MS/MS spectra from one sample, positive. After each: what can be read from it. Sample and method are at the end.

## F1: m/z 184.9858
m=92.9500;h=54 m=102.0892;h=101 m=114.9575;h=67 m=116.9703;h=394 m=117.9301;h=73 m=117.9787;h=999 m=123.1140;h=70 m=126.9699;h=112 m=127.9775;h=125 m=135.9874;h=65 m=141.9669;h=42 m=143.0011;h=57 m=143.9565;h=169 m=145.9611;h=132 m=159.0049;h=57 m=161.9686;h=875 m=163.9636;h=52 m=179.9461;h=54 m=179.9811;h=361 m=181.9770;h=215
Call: Likely inorganic or metal-containing ion. Confidence 0.80. Observed at 835 s.

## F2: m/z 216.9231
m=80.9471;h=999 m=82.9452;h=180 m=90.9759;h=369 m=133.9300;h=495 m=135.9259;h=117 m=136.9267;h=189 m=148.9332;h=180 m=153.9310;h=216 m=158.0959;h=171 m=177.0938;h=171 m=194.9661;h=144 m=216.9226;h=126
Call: Likely inorganic or metal-containing ion. Confidence 0.80. Observed at 853 s.

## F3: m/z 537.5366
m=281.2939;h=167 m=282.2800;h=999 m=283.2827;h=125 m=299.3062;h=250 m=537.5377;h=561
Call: Tentatively N-[2-(hexadecanoylamino)ethyl]hexadecanamide, CCCCCCCCCCCCCCCC(=O)NCCNC(=O)CCCCCCCCCCCCCCC or a related isomer (C34H68N2O2, [M+H]+). Confidence 0.51. Observed at 852 s.
Peak formulas, by exact mass: m/z 537.5377 precursor; m/z 299.3062 C18H39N2O+; m/z 282.2800 C18H36NO+; m/z 281.2939 C18H37N2+
Ranked candidates for C34H68N2O2 [M+H]+: N-[2-(hexadecanoylamino)ethyl]hexadecanamide, CCCCCCCCCCCCCCCC(=O)NCCNC(=O)CCCCCCCCCCCCCCC, p=0.39; not listed, p=0.61

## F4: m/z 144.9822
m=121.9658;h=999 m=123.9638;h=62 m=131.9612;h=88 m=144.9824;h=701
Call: Likely inorganic or metal-containing ion. Confidence 0.80. Observed at 841 s.

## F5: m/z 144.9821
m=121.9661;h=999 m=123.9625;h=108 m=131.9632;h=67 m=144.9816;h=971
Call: Likely inorganic or metal-containing ion. Confidence 0.80. Observed at 838 s.

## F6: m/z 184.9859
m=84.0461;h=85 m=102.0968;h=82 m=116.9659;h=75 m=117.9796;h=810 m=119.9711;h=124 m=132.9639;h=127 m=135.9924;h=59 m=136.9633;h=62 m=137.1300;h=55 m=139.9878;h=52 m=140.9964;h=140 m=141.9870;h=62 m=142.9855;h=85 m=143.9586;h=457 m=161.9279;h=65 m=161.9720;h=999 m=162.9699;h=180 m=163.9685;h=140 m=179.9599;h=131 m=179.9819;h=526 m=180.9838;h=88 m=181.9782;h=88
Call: Likely inorganic or metal-containing ion. Confidence 0.80. Observed at 830 s.

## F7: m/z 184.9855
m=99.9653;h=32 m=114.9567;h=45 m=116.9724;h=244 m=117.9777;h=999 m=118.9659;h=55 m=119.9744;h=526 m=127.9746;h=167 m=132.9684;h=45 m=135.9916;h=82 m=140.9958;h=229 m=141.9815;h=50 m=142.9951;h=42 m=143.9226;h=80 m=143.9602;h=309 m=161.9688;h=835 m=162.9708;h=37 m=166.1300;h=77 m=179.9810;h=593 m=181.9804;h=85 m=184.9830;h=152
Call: Likely inorganic or metal-containing ion. Confidence 0.80. Observed at 832 s.

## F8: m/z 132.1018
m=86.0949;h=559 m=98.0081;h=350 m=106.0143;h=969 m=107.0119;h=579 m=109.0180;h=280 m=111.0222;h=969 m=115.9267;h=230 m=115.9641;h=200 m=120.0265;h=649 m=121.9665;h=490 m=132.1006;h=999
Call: The ion is C6H14NO2+. Some main peaks are unassigned, so the spectrum may be mixed. Observed at 837 s.

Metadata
Sample origin: Mus musculus
Mass spectrometer: maXis
Preparation in this study: Tissue and fecal extracts in solvent, with extraction solvent blanks, pooled QC and dilution series; LC-MS on a maXis QTOF.
Material: small intestine
Treatment: saline control
Project: CalTech murine model autism study
